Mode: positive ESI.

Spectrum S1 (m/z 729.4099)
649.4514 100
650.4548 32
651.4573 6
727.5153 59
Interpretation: [M+Na]+ of C32H66O14S; a weak lead is CCCCCCCCCCCCOCCOCCOCCOCCOCCOCCOCCOCCOCCOCCOS(=O)(=O)O or something close to it. This scan alone may not settle the call. Confidence 0.60. Retention 323 s.
Chance of each structure for C32H66O14S [M+Na]+: CCCCCCCCCCCCOCCOCCOCCOCCOCCOCCOCCOCCOCCOCCOS(=O)(=O)O, p=0.60; not listed, p=0.40
Fragment ions: 649.4514 C32H66NaO11+ loss of SO3

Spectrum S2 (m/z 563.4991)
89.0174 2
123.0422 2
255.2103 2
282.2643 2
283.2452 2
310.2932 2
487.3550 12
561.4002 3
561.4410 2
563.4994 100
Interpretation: Formula: undetermined. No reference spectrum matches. Retention 330 s.

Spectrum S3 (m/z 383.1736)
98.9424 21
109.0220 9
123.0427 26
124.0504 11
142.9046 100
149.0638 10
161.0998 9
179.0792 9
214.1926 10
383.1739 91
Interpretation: Fragments with one fitting formula: 124.0504 C5H6N3O+. Formula: undetermined. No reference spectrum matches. Retention 330 s.

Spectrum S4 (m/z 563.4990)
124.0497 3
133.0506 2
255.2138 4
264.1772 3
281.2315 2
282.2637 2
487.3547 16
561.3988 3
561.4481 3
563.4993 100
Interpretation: Formula: undetermined. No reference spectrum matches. Retention 332 s.

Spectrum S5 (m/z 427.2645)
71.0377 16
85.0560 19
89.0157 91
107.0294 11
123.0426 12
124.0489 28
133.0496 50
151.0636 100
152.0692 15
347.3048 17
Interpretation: Formula: undetermined. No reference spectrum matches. Retention 342 s.

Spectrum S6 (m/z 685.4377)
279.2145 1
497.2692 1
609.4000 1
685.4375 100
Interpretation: Tentative composition C42H63NaO4P+. Another ion of the same compound would help confirm this. Retention 397 s.

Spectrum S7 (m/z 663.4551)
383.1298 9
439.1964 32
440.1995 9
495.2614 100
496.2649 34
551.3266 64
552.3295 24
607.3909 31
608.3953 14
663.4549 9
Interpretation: Ion formula C42H64O4P+; adduct and structure open. This scan alone may not settle the call. Retention 398 s.

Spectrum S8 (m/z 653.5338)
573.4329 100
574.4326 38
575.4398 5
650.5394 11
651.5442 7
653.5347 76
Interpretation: Likely inorganic or metal-containing ion. This scan alone may not settle the call. Confidence 0.78. Retention 399 s.

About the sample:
Sample origin: Pseudo-nitzschia multistriata
Instrument: impact HD
Study design: and exo-metabolomes of different Pseudo-nitzschia multistriata diatom strains were profiled by LC-MS/MS. Cell pellets (endometabolome) and culture medium extracts (exometabolome) from many strains were analysed, together with medium blanks and QC runs.
Sample: extract: methanol; C18 solid phase extraction; material: culture supernatant (exometabolome)
Project: Pseudo-nitzschia multistriata
MassIVE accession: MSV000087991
